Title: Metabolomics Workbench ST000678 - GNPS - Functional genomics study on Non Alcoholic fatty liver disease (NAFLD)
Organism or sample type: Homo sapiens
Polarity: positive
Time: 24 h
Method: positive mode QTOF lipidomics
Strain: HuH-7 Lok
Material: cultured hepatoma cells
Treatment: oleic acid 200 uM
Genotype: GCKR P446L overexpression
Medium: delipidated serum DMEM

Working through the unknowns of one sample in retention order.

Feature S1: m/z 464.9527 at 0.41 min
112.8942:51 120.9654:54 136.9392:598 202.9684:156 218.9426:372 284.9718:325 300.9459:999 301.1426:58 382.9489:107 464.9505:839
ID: Reads as inorganic or metal-containing ion. Confidence 0.80.

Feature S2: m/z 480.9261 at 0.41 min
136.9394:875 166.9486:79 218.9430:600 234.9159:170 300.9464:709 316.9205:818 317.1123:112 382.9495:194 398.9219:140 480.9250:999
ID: Reads as inorganic or metal-containing ion. Confidence 0.80.

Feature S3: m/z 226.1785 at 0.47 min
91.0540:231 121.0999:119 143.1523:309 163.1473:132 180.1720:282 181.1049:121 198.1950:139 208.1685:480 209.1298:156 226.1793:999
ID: Tentative composition C13H24NO2+.

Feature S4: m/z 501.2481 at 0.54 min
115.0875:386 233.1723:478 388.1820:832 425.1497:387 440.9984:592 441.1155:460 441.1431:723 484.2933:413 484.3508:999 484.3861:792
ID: Unassigned.

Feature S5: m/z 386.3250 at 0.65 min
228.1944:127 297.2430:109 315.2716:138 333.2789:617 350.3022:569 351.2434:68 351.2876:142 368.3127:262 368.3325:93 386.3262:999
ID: Composition C22H44NO4+; not identified further.

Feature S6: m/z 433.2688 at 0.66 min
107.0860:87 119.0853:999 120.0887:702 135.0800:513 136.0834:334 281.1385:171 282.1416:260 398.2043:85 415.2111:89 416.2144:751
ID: Low-mass fragments fit 119.0853 C9H11+, 107.0860 C8H11+.

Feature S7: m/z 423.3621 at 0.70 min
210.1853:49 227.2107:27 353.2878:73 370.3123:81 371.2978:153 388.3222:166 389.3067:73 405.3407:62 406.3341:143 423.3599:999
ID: Mass differences fit NH3 to 406.3341.

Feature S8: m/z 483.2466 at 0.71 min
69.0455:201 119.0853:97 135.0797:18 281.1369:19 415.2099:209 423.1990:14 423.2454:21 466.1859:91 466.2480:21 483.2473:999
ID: Low-mass fragments fit 119.0853 C9H11+, 69.0455 C3H5N2+.

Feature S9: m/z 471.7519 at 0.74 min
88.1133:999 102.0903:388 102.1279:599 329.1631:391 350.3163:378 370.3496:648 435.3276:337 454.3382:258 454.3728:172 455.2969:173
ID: Low-mass fragments fit 102.1279 C6H16N+.

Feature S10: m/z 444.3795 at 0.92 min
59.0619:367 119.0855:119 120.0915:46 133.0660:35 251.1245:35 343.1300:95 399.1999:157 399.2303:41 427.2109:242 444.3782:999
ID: Low-mass fragments fit 119.0855 C9H11+.

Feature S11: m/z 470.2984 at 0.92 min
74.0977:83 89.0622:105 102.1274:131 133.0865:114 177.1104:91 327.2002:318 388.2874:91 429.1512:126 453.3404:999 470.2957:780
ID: Low-mass fragments fit 133.0865 C6H13O3+, 102.1274 C6H16N+.

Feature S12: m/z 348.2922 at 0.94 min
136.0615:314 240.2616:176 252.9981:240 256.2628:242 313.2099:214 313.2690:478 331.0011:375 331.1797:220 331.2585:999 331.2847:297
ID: No confident match or formula.

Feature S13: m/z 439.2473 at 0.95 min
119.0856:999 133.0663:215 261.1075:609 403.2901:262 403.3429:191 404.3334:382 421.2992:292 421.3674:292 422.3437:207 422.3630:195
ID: Tentative composition C27H35O5+.

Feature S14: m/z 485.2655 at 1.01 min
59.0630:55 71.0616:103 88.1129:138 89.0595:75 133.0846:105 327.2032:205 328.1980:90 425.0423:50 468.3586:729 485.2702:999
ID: Low-mass fragments fit 89.0595 C4H9O2+, 88.1129 C5H14N+.

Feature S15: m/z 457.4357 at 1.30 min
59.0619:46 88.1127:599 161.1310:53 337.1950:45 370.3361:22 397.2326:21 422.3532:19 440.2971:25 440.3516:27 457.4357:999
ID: Low-mass fragments fit 88.1127 C5H14N+. Formula candidates: C27H57N2O3+ (score 0.17, explains 33%).

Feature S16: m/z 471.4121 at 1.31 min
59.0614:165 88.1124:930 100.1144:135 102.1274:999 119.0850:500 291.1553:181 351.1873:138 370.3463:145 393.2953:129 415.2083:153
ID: Low-mass fragments fit 119.0850 C9H11+, 102.1274 C6H16N+, 88.1124 C5H14N+.

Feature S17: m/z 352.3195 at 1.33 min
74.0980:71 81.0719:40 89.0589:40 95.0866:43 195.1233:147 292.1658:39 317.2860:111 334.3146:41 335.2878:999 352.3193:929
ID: Tentative composition C22H42NO2+. The call may need more than this one scan.

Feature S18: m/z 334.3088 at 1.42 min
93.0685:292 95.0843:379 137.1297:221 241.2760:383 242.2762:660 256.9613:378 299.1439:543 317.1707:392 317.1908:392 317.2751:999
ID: Unassigned.

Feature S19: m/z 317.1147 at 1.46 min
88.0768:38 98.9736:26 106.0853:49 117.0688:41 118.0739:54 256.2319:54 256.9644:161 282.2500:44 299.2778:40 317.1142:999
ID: Tentative composition C16H22KO4+. Another ion of the same compound would help confirm this.

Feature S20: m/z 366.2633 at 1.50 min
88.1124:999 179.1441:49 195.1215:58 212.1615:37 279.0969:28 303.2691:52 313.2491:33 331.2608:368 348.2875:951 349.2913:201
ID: Tentative composition C21H36NO4+.

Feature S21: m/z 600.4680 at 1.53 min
59.0628:22 89.0605:28[C4H9O2+] 133.0849:70[C6H13O3+] 177.1121:41[C8H17O4+] 221.1373:16[C10H21O5+] 327.2010:13[C14H31O8+] 371.2289:16[C16H35O9+] 415.2525:319[C18H39O10+] 583.4396:56[C30H63O10+] 600.4669:999[precursor]
ID: Likely Polidocanol, CCCCCCCCCCCCOCCOCCOCCOCCOCCOCCOCCOCCOCCO or a close isomer (C30H62O10, [M+NH4]+). Likely class: Organooxygen compounds. Confidence 0.85.
Possible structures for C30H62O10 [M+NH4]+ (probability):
Polidocanol, CCCCCCCCCCCCOCCOCCOCCOCCOCCOCCOCCOCCOCCO (85%)
not listed (15%)

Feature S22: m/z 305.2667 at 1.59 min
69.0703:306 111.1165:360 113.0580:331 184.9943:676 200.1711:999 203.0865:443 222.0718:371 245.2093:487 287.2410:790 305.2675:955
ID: Low-mass fragments fit 69.0703 C5H9+.

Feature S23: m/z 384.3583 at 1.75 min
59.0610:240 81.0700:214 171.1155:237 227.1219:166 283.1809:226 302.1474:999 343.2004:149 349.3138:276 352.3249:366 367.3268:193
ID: Low-mass fragments fit 81.0700 C6H9+, 59.0610 C2H7N2+.

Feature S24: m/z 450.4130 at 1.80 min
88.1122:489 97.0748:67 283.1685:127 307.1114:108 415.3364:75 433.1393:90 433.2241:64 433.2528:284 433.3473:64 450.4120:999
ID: Low-mass fragments fit 88.1122 C5H14N+.

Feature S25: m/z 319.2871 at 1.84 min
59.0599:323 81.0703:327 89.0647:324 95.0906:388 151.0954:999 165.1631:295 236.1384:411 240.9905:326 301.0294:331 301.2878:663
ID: Low-mass fragments fit 81.0703 C6H9+, 59.0599 C2H7N2+.

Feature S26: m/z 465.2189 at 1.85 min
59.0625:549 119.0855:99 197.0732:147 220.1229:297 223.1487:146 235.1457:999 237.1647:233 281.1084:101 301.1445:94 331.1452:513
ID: Low-mass fragments fit 119.0855 C9H11+.

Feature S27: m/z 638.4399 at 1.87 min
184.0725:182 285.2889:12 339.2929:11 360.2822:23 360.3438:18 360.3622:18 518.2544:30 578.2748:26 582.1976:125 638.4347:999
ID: A weak lead: PS O-26:0, C32H64NO9P, [M+H]+.

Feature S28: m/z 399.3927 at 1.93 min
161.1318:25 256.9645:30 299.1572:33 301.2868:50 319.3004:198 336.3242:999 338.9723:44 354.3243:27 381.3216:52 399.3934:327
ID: Formula candidates: C24H51N2O2+ (score 0.19, explains 40%).

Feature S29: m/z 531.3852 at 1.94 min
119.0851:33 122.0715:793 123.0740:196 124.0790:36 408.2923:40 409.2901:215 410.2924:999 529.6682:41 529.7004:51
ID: Composition C27H56NaO8+; not identified further. Another ion of the same compound would help confirm this.

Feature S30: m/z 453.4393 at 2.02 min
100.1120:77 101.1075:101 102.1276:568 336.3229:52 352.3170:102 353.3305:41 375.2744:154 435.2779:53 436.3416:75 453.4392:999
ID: Low-mass fragments fit 102.1276 C6H16N+, 101.1075 C5H13N2+, 100.1120 C6H14N+. Formula candidates: C28H57N2O2+ (score 0.11, explains 39%).
